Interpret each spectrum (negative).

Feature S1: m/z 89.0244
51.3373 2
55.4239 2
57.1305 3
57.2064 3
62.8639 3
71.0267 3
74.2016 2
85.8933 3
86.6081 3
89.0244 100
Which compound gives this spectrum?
The ion is C3H5O3-. This scan alone may not settle the call. Eluted at 10.4 min. Energy setting: 40.

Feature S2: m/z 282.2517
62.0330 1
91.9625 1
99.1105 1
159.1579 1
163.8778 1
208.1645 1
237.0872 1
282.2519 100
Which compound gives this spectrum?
Tentative composition C18H33O2-. What was isolated is the M+1 isotope of that ion. Eluted at 10.5 min. Energy setting: 40.

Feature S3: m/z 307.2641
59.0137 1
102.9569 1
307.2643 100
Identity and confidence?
Tentative composition C20H35O2-. This scan alone may not settle the call. Eluted at 10.5 min. Energy setting: 40.

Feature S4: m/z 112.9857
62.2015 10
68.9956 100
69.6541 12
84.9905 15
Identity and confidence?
[M-H]- of C2HF3O2; best candidate, uncertain: Trifluoroacetic acid, O=C(O)C(F)(F)F. Eluted at 10.5 min. Energy setting: 40.
Peaks: 68.9956 CF3- (loss of CO2) | 84.9905 CF3O- (loss of CO)
Candidates for C2HF3O2 [M-H]-, with the chance of each: Trifluoroacetic acid, O=C(O)C(F)(F)F: 0.55 | other: 0.45

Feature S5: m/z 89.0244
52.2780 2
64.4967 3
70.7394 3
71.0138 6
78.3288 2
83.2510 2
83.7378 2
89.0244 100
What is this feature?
The ion is C3H5O3-. This scan alone may not settle the call. Eluted at 10.5 min. Energy setting: 40.

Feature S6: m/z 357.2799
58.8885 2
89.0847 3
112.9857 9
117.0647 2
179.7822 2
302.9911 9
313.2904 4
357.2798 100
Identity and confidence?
Tentative composition C24H37O2-. Eluted at 10.5 min. Energy setting: 40.

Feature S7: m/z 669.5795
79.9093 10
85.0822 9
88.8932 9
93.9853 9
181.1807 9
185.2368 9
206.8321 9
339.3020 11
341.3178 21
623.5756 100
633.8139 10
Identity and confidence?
Tentative composition C39H77N2O6-. This scan alone may not settle the call. Eluted at 10.5 min. Energy setting: 40.
Peaks: 339.3020 C20H39N2O2- | 341.3178 C20H41N2O2- | 623.5756 C38H75N2O4- (loss of CH2O2)

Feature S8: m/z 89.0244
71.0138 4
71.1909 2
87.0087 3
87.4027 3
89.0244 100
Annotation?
The ion is C3H5O3-. This scan alone may not settle the call. Eluted at 10.5 min. Energy setting: 40.

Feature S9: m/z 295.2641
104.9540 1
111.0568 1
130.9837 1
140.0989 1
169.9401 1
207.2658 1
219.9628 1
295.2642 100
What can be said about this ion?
Tentative composition C19H35O2-. Eluted at 10.5 min. Energy setting: 40.

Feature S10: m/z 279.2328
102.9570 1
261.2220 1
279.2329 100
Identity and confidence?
Likely formula C18H32O2 ([M-H]-, ion C18H31O2-). This scan alone may not settle the call. Eluted at 10.6 min. Energy setting: 40.
Peaks: 261.2220 C18H29O- (loss of H2O) | 279.2329 C18H31O2- precursor

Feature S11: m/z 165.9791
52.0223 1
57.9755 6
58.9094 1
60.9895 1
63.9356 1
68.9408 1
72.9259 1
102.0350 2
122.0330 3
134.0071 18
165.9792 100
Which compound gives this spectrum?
Ranked ion formulas (unconfirmed): C7H4NS2- 0.91. If right, neutral C7H5NS2, [M-H]-. Assuming C7H4NS2-: main product ions: 134.0071 C7H4NS-, 102.0350 C7H4N-, 57.9755 CNS-. Eluted at 10.6 min. Energy setting: 40.

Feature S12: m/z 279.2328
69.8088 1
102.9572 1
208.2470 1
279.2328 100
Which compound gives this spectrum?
The ion is C18H31O2-. This scan alone may not settle the call. Eluted at 10.7 min. Energy setting: 40.

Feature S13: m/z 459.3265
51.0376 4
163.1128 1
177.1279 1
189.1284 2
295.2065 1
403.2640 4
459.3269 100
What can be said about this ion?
Losses from the precursor: C4H8 to 403.2640. Eluted at 10.7 min. Energy setting: 40.

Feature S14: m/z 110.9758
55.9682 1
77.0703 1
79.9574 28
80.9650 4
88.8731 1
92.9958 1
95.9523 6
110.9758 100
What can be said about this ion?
[M-H]- of CH4O4S; best candidate, uncertain: Methyl bisulfate, COS(=O)(=O)O. Likely class: Organic sulfuric acids and derivatives. Eluted at 10.7 min. Energy setting: 40.
Peaks: 80.9650 HO3S- (loss of CH2O) | 110.9758 CH3O4S- precursor
Candidates for CH4O4S [M-H]-, with the chance of each: Methyl bisulfate, COS(=O)(=O)O: 0.64 | other: 0.36

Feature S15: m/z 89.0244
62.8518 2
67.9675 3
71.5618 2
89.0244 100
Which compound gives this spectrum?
Tentative composition C3H5O3-. This scan alone may not settle the call. Eluted at 10.7 min. Energy setting: 40.

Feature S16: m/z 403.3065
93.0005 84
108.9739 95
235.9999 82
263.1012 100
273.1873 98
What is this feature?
Tentative composition C22H43O6-. Much of the strong signal is not assigned to this ion. Eluted at 10.7 min. Energy setting: 40.

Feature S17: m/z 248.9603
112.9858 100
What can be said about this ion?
Reads as inorganic or metal-containing ion. Eluted at 10.7 min. Energy setting: 40.

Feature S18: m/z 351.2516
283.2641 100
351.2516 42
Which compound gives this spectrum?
Tentative composition C19H36NaO4-. Another ion of the same compound would help confirm this. Eluted at 10.8 min. Energy setting: 40.
Peaks: 283.2641 C18H35O2- (loss of CHNaO2) | 351.2516 C19H36NaO4- precursor

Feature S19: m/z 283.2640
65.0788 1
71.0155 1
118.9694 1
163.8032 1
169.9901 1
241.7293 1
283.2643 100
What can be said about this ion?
Tentative composition C18H35O2-. Eluted at 10.8 min. Energy setting: 40.

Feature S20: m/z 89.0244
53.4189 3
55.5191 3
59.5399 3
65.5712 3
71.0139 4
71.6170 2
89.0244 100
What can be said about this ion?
The ion is C3H5O3-. This scan alone may not settle the call. Eluted at 10.8 min. Energy setting: 40.

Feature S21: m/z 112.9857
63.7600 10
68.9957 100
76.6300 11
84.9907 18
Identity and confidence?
[M-H]- of C2HF3O2; best candidate, uncertain: Trifluoroacetic acid, O=C(O)C(F)(F)F. Eluted at 10.8 min. Energy setting: 40.
Peaks: 68.9957 CF3- (loss of CO2) | 84.9907 CF3O- (loss of CO)
Candidates for C2HF3O2 [M-H]-, with the chance of each: Trifluoroacetic acid, O=C(O)C(F)(F)F: 0.55 | other: 0.45

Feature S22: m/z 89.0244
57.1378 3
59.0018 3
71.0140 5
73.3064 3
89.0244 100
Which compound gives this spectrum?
Likely formula C3H6O3 ([M-H]-, ion C3H5O3-). Eluted at 10.8 min. Energy setting: 40.

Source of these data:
Source: Mus musculus
Mass spectrometer: Thermo Q Exactive HF hybrid Orbitrap
Preparation in this study: Tissue homogenized in methanol-acetonitrile-water, freeze-dried, redissolved in 50% methanol; UPLC BEH C18 with Q Exactive HF, positive and negative mode, DDA MS1 120,000 resolution, m/z 70-1050.
This injection: treatment: cold exposure 4 C; material: brown adipose tissue; time: 2 days; method: negative mode, BEH C18; genotype: wild type
Study: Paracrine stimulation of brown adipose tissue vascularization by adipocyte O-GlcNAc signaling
